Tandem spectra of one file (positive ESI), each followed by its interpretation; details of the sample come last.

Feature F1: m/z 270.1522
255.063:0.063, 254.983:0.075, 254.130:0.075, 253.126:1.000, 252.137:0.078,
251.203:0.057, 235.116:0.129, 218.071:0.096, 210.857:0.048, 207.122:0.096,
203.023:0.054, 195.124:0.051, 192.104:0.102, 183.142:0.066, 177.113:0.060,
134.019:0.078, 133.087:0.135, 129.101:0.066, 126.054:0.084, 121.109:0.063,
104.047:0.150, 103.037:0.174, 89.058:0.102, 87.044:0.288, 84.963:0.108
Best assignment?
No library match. No confident formula. Precursor loses NH3 to 253.126, C6H6 to 192.104. Small ions: 87.044 C4H7O2+. Elutes at 104 s.

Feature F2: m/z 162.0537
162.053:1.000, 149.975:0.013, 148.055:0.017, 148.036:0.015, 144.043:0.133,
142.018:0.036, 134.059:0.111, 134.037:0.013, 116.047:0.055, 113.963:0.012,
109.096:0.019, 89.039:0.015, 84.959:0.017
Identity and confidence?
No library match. No confident formula. Precursor loses H2O to 144.043, CO to 134.059, CH2O2 to 116.047. Elutes at 122 s.

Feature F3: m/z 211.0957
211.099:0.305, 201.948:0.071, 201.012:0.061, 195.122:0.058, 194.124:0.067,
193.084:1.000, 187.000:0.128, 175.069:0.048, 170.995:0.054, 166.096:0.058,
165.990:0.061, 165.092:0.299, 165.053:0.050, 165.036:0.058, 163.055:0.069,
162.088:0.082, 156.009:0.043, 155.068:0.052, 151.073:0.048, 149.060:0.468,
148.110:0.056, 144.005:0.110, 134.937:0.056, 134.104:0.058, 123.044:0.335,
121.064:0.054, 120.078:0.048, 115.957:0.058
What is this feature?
Ion formula probably C11H15O4+. This ion alone may not settle the call. Elutes at 165 s.

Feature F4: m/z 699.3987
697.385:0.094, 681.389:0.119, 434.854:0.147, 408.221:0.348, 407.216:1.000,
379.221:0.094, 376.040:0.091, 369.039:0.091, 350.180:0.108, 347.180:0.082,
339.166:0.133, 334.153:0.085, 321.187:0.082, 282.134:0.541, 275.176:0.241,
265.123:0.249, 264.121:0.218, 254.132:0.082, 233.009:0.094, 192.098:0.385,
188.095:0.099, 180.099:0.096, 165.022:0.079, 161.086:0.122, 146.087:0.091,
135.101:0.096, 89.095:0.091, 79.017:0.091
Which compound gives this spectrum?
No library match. No confident formula. Precursor loses H2O to 681.389. Small ions: 135.101 C6H15O3+, 89.095 C5H13O+, 79.017 C5H3O+. Elutes at 262 s.

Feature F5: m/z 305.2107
287.251:0.059, 286.788:0.056, 273.135:0.053, 250.054:0.076, 245.026:0.066,
239.094:0.041, 227.129:0.135, 215.146:0.066, 212.019:0.066, 199.113:0.071,
180.991:0.069, 169.119:0.081, 161.101:0.069, 151.101:0.056, 150.099:0.117,
149.095:1.000 "C10H13O+ (C9H16O2 lost)", 129.098:0.053, 126.097:0.061, 125.101:0.112, 113.060:0.089 "C6H9O2+ (C13H20O lost)",
109.102:0.048, 108.091:0.064, 105.034:0.097 "C7H5O+", 99.115:0.086, 96.092:0.112,
83.049:0.048 "C5H7O+"
What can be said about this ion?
Ion formula probably C19H29O3+. Elutes at 269 s.

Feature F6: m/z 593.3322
591.372:0.157, 591.332:0.064, 556.359:0.049, 556.288:0.058, 553.866:0.071,
542.884:0.045, 530.313:0.041, 305.190:0.101 "C22H25O+", 303.162:0.099, 302.156:0.254,
301.153:1.000 "C17H21N2O3+", 289.214:0.051, 273.155:0.072 "C11H21N4O4+", 260.147:0.043, 227.198:0.047,
180.101:0.266 "C10H14NO2+", 177.111:0.067, 133.103:0.044, 89.060:0.064
Annotation?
Ion C33H45N4O6+, likely [M+H]+ of C33H44N4O6; structure open. Likely class: Tetrapyrroles and derivatives. Elutes at 360 s.
Candidates for C33H44N4O6 [M+H]+, with the chance of each: Urobilinogen, CCC1=C(C)C(Cc2[nH]c(Cc3[nH]c(CC4NC(=O)C(C)=C4CC)c(C)c3CCC(=O)O)c(CCC(=O)O)c2C)NC1=O 0.25; CCC1=C(C)C(Cc2[nH]c(Cc3[nH]c(C=C4NC(=O)C(C)C4CC)c(C)c3CCC(O)O)c(CCC(=O)O)c2C)=NC1=O 0.07; CCC1=C(C)C(Cc2[nH]c(Cc3[nH]c(C=C4NC(O)C(C)C4CC)c(C)c3CCC(=O)O)c(CCC(=O)O)c2C)=NC1=O 0.04; CCC1=C(C)C(Cc2[nH]c(Cc3[nH]c(CC4NC(=O)C(C)C4CC)c(C)c3CCC(=O)O)c(CCC(=O)O)c2C)=NC1=O 0.04; CCC1=C(C)C(=Cc2[nH]c(Cc3[nH]c(CC4NC(=O)C(C)C4CC)c(C)c3CCC(=O)O)c(CCC(=O)O)c2C)NC1=O 0.04; something else 0.56

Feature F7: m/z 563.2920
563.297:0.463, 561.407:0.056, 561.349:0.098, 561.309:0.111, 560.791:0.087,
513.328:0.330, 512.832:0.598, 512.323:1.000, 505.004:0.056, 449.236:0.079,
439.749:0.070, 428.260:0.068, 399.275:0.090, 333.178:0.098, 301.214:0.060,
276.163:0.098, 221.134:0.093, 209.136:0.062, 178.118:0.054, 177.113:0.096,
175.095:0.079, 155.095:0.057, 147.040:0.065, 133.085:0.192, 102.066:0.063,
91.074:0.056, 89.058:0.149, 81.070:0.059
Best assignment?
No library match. No confident formula. Small ions: 102.066 C3H8N3O+, 81.070 C6H9+. Elutes at 362 s.

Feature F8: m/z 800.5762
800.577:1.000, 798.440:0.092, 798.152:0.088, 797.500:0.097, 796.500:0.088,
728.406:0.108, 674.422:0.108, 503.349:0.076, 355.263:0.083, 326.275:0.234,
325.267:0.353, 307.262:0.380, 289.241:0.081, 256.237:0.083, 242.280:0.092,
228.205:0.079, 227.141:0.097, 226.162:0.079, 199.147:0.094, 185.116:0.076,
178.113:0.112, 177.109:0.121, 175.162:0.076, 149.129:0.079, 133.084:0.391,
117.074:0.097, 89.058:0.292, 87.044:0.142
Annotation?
Ion formula probably C48H79O9+. The selected precursor is its M+1 isotope peak. Elutes at 400 s.

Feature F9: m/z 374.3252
372.347:0.050, 358.299:0.087, 357.299:0.415 "C21H41O4+ (NH3 lost)", 340.291:0.198, 339.292:0.388,
339.220:0.050, 283.264:0.110 "C18H35O2+ (C3H9NO2 lost)", 266.254:0.157, 265.251:1.000 "C18H33O+ (C3H11NO3 lost)", 247.242:0.360 "C18H31+ (C3H13NO4 lost)",
182.168:0.040, 165.158:0.059, 163.146:0.111, 149.138:0.128, 139.111:0.049 "C9H15O+",
135.113:0.051, 125.091:0.052, 121.106:0.068, 115.115:0.049, 111.078:0.063,
107.084:0.104, 99.118:0.040, 97.102:0.113 "C7H13+", 95.084:0.245, 83.088:0.040,
81.071:0.057
Best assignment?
Ion formula probably C21H44NO4+. This ion alone may not settle the call. Elutes at 439 s.

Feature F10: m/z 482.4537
480.545:0.050, 465.459:0.095, 464.446:0.279 "C30H58NO2+ (H2O lost)", 446.443:0.058, 282.278:0.239 "C18H36NO+",
265.265:0.150, 264.266:1.000 "C18H34N+", 252.267:0.118 "C17H34N+", 227.181:0.042, 170.135:0.046,
154.102:0.041, 95.086:0.082 "C7H11+"
Which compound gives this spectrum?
A weak lead: Cer 30:1;O2, C30H59NO3, [M+H]+. Elutes at 529 s.

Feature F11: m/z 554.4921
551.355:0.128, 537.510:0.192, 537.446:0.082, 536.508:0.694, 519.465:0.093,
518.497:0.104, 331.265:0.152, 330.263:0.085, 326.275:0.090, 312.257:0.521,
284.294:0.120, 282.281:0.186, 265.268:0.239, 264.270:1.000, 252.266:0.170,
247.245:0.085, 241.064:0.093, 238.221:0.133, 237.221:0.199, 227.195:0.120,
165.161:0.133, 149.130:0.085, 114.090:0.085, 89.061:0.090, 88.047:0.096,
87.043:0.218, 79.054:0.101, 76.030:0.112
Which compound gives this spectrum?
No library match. No confident formula. Small ions: 87.043 C4H7O2+, 79.054 C6H7+. Elutes at 573 s.

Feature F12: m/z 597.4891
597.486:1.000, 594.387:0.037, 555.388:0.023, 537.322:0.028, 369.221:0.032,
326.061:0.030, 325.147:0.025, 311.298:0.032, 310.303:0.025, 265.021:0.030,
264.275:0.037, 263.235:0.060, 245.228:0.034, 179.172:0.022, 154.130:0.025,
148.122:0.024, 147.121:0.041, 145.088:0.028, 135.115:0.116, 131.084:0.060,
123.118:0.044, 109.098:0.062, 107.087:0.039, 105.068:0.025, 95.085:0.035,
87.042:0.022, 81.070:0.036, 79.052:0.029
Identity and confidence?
Ion formula probably C39H65O4+. Elutes at 585 s.

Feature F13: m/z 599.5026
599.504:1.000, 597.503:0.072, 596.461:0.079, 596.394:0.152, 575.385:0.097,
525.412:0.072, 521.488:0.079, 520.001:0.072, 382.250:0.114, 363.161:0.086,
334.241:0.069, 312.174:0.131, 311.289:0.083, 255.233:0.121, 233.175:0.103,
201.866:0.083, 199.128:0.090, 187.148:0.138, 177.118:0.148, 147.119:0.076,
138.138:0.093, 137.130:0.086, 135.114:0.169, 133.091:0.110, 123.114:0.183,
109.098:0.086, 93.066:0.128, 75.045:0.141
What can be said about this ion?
Ion formula probably C39H67O4+. Elutes at 605 s.

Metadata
Sample origin: Homo sapiens
Mass spectrometer: maXis impact HD
Sample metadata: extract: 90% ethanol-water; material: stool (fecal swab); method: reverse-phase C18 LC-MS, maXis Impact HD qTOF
Data set: American Gut Phase 1 - Metabolomics
Accession: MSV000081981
